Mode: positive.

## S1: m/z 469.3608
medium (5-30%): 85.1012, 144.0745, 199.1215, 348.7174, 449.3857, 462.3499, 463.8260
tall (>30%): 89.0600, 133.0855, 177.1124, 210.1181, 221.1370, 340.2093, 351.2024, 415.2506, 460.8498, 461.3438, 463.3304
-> Fragments with one fitting formula: 89.0600 C4H9O2+, 85.1012 C6H13+. Formula: undetermined. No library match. tR 8.0 min.

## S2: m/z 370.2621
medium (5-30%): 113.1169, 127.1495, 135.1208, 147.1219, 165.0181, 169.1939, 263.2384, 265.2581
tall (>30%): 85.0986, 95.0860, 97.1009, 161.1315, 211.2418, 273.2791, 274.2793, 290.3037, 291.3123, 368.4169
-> Tentative composition C20H36NO5+. The call may need more than this one scan. Much of the strong signal is not assigned to this ion. tR 7.2 min.

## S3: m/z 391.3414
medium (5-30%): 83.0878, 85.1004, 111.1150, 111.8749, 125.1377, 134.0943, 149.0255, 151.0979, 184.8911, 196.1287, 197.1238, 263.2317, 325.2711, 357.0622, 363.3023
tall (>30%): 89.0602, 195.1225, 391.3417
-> Tentative composition C22H47O5+. tR 7.7 min.

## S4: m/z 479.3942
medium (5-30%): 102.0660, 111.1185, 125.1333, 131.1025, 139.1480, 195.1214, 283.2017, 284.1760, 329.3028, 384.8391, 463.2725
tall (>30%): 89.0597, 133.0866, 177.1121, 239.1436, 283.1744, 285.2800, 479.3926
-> Ion C26H55O7+, likely [M+H]+ of C26H54O7; structure open. (p = 0.74). tR 7.6 min.
Peaks: m/z 479.3926 C26H55O7+ precursor; m/z 329.3028 C20H41O3+; m/z 285.2800 C18H37O2+; m/z 283.1744 C12H27O7+; m/z 195.1214 C8H19O5+; m/z 139.1480 C10H19+; m/z 125.1333 C9H17+
Chance of each structure for C26H54O7 [M+H]+: 3,6,9,12,15,18-Hexaoxadotriacontan-1-ol, CCCCCCCCCCCCCCOCCOCCOCCOCCOCCOCCO 38%; CCCCCCCCCCCCCCC(O)COCCOCCOCCOCCOCCO 8%; CCCCCCCCCCOCCOCCOCCOCCOCCOCCCCCCO 8%; none of these 46%

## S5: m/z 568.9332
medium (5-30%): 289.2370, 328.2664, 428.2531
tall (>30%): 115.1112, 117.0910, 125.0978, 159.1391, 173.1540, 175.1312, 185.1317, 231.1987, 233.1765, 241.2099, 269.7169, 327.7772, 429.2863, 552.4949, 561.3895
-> Fragments with one fitting formula: 159.1391 C9H19O2+. Formula: undetermined. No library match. tR 8.9 min.

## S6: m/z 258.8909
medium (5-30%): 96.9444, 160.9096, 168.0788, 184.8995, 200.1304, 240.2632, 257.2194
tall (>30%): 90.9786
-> Reads as inorganic or metal-containing ion. This scan alone may not settle the call. (p = 0.78). tR 9.5 min.

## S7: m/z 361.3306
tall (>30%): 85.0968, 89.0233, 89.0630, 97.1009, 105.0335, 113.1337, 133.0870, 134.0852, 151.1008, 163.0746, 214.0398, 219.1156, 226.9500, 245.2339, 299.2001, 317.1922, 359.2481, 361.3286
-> Tentative composition C21H45O4+. The call may need more than this one scan. Much of the strong signal is not assigned to this ion. tR 7.5 min.

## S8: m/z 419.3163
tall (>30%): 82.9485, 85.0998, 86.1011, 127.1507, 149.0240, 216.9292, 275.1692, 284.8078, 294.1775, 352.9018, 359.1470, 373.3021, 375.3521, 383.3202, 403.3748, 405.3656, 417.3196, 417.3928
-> Tentative composition C26H43O4+. Much of the strong signal is not assigned to this ion. tR 9.0 min.

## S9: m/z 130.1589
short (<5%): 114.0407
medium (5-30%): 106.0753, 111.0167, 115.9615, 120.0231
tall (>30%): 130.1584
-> Tentative composition C8H20N+. tR 9.5 min.

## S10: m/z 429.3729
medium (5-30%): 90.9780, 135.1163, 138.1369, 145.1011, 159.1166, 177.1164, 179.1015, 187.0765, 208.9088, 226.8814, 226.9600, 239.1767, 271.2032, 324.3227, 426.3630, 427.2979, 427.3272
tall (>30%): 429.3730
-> Tentative composition C29H49O2+. Much of the strong signal is not assigned to this ion. tR 8.9 min.

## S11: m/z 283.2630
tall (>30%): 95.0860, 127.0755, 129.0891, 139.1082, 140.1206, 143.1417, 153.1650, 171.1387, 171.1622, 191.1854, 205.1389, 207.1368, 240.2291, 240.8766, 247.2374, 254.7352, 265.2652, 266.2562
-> Fragments with one fitting formula: 153.1650 C11H21+, 95.0860 C7H11+. Formula: undetermined. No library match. tR 8.1 min.

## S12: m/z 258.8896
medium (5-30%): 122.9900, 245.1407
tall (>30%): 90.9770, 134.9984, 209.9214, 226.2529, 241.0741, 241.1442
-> Reads as inorganic or metal-containing ion. This scan alone may not settle the call. (p = 0.70). tR 9.6 min.

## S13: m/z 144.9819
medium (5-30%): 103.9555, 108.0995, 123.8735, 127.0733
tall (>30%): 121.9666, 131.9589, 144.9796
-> Reads as inorganic or metal-containing ion. (p = 0.80). tR 9.4 min.

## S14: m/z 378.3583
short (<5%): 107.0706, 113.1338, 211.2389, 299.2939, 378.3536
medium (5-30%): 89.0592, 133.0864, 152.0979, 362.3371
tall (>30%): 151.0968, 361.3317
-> [M+NH4]+ of C21H44O4; a weak lead is 2-[2-(2-pentadecoxyethoxy)ethoxy]ethanol, CCCCCCCCCCCCCCCOCCOCCOCCO or something close to it. Likely class: Organooxygen compounds. (p = 0.60). tR 8.0 min.
Peaks: m/z 378.3536 C21H48NO4+ precursor; m/z 361.3317 C21H45O4+; m/z 151.0968 C6H15O4+; m/z 107.0706 C4H11O3+
Chance of each structure for C21H44O4 [M+NH4]+: 2-[2-(2-pentadecoxyethoxy)ethoxy]ethanol, CCCCCCCCCCCCCCCOCCOCCOCCO 60%; none of these 40%

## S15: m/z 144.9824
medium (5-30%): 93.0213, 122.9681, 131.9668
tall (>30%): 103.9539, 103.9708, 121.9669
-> Reads as inorganic or metal-containing ion. (p = 0.80). tR 9.2 min.

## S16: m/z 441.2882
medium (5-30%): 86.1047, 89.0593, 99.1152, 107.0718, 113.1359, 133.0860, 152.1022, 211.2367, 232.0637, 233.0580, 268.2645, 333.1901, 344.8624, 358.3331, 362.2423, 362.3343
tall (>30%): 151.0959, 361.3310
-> [M+H]+ of C21H44O7S; probably 2-[2-(2-pentadecoxyethoxy)ethoxy]ethyl hydrogen sulfate, CCCCCCCCCCCCCCCOCCOCCOCCOS(=O)(=O)O or a near isomer. (p = 0.71). tR 7.5 min.
Peaks: m/z 361.3310 C21H45O4+; m/z 151.0959 C6H15O4+; m/z 133.0860 C6H13O3+; m/z 89.0593 C4H9O2+
Chance of each structure for C21H44O7S [M+H]+: 2-[2-(2-pentadecoxyethoxy)ethoxy]ethyl hydrogen sulfate, CCCCCCCCCCCCCCCOCCOCCOCCOS(=O)(=O)O 71%; none of these 29%

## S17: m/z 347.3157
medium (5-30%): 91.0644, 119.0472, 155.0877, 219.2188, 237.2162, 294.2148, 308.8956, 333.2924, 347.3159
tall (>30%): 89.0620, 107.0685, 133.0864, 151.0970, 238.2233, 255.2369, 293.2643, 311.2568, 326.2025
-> Tentative composition C20H43O4+. Much of the strong signal is not assigned to this ion. tR 7.1 min.

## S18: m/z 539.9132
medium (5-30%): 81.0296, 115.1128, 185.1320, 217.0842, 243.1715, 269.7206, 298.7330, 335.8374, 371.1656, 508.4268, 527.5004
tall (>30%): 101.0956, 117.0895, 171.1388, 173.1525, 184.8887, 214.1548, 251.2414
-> Fragments with one fitting formula: 171.1388 C10H19O2+, 115.1128 C7H15O+. Formula: undetermined. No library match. tR 8.8 min.

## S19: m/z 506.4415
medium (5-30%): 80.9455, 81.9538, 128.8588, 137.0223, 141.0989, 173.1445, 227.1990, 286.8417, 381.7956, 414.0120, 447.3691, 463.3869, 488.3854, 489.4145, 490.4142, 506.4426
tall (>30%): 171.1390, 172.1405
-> Neutral losses: NH3 to 489.4145. Fragments with one fitting formula: 171.1390 C10H19O2+. Formula: undetermined. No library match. tR 9.1 min.

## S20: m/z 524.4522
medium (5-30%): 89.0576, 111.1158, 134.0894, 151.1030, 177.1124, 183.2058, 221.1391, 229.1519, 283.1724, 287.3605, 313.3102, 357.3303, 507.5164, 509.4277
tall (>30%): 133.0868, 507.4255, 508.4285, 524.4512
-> [M+NH4]+ of C28H58O7; a weak lead is CCCCCCCCCCCCCCCCOCCOCCOCCOCCOCCOCCO or something close to it. (p = 0.51). tR 8.3 min.
Peaks: m/z 524.4512 C28H62NO7+ precursor; m/z 507.4255 C28H59O7+; m/z 283.1724 C12H27O7+; m/z 111.1158 C8H15+
Chance of each structure for C28H58O7 [M+NH4]+: CCCCCCCCCCCCCCCCOCCOCCOCCOCCOCCOCCO 51%; none of these 49%

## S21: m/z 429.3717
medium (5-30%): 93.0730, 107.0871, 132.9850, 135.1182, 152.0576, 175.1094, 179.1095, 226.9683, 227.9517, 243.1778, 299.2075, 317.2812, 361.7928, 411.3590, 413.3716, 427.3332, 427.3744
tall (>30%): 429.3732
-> Tentative composition C29H49O2+. Much of the strong signal is not assigned to this ion. tR 8.9 min.

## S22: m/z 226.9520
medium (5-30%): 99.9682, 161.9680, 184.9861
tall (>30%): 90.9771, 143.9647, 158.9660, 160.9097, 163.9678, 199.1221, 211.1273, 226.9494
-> Reads as inorganic or metal-containing ion. This scan alone may not settle the call. (p = 0.78). tR 9.3 min.

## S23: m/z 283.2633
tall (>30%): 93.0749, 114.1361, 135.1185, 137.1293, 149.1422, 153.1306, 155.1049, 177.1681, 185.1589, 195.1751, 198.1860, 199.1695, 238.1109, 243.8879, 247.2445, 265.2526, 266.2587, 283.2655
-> Ion C18H35O2+, likely [M+H]+ of C18H34O2; structure open. Much of the strong signal is not assigned to this ion. tR 8.1 min.

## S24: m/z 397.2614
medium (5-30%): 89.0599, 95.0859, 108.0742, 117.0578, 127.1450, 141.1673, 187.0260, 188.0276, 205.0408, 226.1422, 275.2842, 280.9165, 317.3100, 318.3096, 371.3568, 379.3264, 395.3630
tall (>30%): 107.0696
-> Fragments with one fitting formula: 107.0696 C4H11O3+, 95.0859 C7H11+, 89.0599 C4H9O2+. Formula: undetermined. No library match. tR 7.4 min.

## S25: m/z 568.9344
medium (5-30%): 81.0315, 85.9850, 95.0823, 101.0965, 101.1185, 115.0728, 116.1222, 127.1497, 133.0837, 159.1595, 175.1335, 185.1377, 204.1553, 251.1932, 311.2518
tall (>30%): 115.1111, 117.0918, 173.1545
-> Fragments with one fitting formula: 159.1595 C7H19N4+, 117.0918 C6H13O2+. Formula: undetermined. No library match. tR 9.0 min.

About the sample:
Organism or sample type: Homo sapiens
Mass spectrometer: maXis
Study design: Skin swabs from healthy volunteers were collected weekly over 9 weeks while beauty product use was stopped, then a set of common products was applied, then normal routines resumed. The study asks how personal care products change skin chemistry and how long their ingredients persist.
Material: skin swab, Arm
Time: week 9
Method: C18 positive ESI, maXis Q-TOF
Clinical group: healthy
Treatment: personal products resumed
Title: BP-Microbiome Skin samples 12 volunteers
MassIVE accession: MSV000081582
